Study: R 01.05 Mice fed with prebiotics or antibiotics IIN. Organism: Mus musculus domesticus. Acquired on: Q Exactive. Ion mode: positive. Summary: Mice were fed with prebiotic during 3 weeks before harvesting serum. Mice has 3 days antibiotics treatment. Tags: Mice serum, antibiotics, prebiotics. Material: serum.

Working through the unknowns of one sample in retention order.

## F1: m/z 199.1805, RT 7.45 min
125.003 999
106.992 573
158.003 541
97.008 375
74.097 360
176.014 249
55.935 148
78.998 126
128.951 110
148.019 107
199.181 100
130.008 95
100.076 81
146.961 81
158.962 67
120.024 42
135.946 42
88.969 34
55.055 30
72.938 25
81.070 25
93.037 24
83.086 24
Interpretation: Best ion formula, uncertain: C11H23N2O+. Much of the strong signal is not assigned to this ion.

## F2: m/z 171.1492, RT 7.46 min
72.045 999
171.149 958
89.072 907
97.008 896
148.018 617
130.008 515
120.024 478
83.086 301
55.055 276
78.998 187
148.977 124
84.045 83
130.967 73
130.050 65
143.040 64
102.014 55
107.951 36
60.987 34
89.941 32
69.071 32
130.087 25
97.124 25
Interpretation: Ion C9H19N2O+, likely [M+H]+ of C9H18N2O; structure open.

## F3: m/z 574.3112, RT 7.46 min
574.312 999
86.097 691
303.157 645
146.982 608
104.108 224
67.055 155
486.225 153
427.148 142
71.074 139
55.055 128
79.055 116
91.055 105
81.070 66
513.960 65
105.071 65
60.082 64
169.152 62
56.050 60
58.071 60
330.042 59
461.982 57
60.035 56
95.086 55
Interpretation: A weak lead: PC 18:1;O, C26H50NO9P, [M+Na]+.
Assigned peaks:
55.055 C4H7+
56.050 C3H6N+
60.082 C3H10N+
67.055 C5H7+
79.055 C6H7+
81.070 C6H9+
86.097 C5H12N+
91.055 C7H7+
95.086 C7H11+
104.108 C5H14NO+
105.071 C8H9+
146.982 C2H5NaO4P+
486.225 C21H38NNaO8P+ (C5H12O lost)
574.312 precursor

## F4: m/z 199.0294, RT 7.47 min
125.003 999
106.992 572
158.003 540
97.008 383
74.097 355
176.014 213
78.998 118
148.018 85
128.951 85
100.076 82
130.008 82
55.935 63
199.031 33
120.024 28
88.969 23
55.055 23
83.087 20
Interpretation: Unknown.

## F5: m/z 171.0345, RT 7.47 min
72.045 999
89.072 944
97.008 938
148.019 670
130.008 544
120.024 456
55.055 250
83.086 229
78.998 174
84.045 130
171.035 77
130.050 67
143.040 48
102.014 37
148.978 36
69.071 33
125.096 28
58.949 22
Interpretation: By mass alone: 84.045 C4H6NO+, 55.055 C4H7+.

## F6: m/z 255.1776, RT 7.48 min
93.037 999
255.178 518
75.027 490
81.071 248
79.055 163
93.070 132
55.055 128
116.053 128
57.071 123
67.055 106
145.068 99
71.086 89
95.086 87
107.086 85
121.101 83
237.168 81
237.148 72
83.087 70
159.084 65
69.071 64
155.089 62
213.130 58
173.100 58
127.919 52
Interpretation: Candidate ion formulas, none certain: C15H27OS+ 0.70. Under C15H27OS+: fragment formulas: 237.168 C15H25S+, 173.100 C9H17OS+, 155.089 C9H15S+, 121.101 C9H13+, 107.086 C8H11+, 95.086 C7H11+, 93.070 C7H9+, 93.037 C3H9OS+, 83.087 C6H11+, 81.071 C6H9+, 79.055 C6H7+, 75.027 C3H7S+, 71.086 C5H11+, 69.071 C5H9+, 67.055 C5H7+, 57.071 C4H9+, 55.055 C4H7+.

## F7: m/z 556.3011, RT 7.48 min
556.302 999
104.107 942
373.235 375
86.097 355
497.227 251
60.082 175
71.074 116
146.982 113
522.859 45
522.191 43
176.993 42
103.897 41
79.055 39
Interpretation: Ion C26H48NNaO8P+, likely [M+Na]+ of C26H48NO8P; structure open. Class: Glycerophospholipids.
Ranked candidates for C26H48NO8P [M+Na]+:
CCCCCc1oc(CCCCCCC(=O)OCC(O)COP(=O)([O-])OCC[N+](C)(C)C)c(C)c1C (in silico) 0.12
CCCCCc1oc(CCCCCCC(=O)OC(CO)COP(=O)([O-])OCC[N+](C)(C)C)c(C)c1C (in silico) 0.05
something else 0.83
Assigned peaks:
60.082 C3H10N+
79.055 C6H7+
86.097 C5H12N+
104.107 C5H14NO+
146.982 C2H5NaO4P+
176.993 C3H7NaO5P+
556.302 precursor

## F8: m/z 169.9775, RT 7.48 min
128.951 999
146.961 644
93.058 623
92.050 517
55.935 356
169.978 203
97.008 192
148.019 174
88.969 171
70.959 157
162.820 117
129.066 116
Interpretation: Likely inorganic or metal-containing ion.

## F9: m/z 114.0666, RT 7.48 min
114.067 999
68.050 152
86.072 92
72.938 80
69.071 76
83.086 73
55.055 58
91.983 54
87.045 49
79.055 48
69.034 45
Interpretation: Ion formula C4H8N3O+; adduct and structure open.

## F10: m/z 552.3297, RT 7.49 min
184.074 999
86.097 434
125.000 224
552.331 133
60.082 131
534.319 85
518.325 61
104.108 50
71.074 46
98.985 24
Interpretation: A weak lead: LPC 18:2;O2, C26H50NO9P, [M+H]+.
Assigned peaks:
60.082 C3H10N+
86.097 C5H12N+
104.108 C5H14NO+
125.000 C2H6O4P+
184.074 C5H15NO4P+
552.331 precursor

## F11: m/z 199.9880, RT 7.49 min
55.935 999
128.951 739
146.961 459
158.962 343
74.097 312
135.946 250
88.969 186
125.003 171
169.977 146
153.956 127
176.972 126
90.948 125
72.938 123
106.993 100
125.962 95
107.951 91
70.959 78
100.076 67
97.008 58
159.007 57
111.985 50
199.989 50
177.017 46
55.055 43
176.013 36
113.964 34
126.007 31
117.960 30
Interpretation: Likely inorganic or metal-containing ion.

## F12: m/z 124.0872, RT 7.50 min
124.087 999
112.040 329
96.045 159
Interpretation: Best ion formula, uncertain: C6H10N3+.

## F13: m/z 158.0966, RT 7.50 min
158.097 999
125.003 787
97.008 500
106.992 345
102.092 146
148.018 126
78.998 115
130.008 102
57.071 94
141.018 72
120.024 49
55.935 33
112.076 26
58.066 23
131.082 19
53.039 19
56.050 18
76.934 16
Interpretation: Best ion formula, uncertain: C11H12N+. Possibly formed in the source. Much of the strong signal is not assigned to this ion.

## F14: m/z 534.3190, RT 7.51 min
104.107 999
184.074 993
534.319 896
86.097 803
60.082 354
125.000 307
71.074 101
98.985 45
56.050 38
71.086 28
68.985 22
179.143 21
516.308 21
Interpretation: Likely the lipid PC 18:2 (C26H48NO8P, [M+H]+).
Assigned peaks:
60.082 C3H10N+
86.097 C5H12N+
98.985 H4O4P+
104.107 C5H14NO+
125.000 C2H6O4P+
184.074 C5H15NO4P+
534.319 precursor

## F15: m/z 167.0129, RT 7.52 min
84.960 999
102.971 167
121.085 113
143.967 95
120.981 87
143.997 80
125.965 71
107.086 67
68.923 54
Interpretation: Likely inorganic or metal-containing ion.

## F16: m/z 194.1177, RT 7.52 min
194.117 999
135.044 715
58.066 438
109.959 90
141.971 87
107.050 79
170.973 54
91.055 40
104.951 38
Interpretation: [M]+ of C11H16NO2; best candidate, uncertain: (4-carboxyphenyl)methyl-trimethylazanium, C[N+](C)(C)Cc1ccc(C(=O)O)cc1.
Ranked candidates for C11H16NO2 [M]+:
(4-carboxyphenyl)methyl-trimethylazanium, C[N+](C)(C)Cc1ccc(C(=O)O)cc1 0.56
(3-carboxyphenyl)methyl-trimethylazanium, C[N+](C)(C)Cc1cccc(C(=O)O)c1 0.06
something else 0.38
Assigned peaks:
58.066 C3H8N+
91.055 C7H7+
107.050 C7H7O+ (C4H9NO lost)
135.044 C8H7O2+ (C3H9N lost)
194.117 precursor

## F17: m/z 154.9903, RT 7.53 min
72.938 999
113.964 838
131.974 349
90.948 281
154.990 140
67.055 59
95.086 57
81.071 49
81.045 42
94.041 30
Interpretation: Likely inorganic or metal-containing ion.

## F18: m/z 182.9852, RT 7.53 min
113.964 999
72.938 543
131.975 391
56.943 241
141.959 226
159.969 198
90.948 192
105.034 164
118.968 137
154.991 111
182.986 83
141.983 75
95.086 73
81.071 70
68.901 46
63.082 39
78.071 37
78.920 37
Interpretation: Likely inorganic or metal-containing ion.

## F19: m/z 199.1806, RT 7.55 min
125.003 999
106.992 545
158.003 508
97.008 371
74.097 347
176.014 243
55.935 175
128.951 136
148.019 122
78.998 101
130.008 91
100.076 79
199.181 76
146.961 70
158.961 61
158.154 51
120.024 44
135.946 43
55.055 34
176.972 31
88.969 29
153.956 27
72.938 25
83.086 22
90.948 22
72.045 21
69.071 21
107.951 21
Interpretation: Best ion formula, uncertain: C11H23N2O+. Much of the strong signal is not assigned to this ion.
